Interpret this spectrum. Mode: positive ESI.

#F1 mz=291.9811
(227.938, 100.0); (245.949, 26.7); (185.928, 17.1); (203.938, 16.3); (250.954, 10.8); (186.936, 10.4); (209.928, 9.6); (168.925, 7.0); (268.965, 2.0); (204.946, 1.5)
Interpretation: Reads as inorganic or metal-containing ion. Eluted at 14.4 min.

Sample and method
Organism: E. coli strain K12
Acquired on: Q Exactive
Preparation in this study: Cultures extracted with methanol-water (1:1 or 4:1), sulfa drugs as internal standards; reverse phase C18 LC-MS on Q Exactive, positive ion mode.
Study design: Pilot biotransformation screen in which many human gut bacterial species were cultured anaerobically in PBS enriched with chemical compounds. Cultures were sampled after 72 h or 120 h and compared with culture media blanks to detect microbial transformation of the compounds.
Material: bacterial culture
Medium: PBS 1x enriched with chemical compounds
Time: 72 h
Setting: anaerobic
Extract: methanol-water 1:1
Method: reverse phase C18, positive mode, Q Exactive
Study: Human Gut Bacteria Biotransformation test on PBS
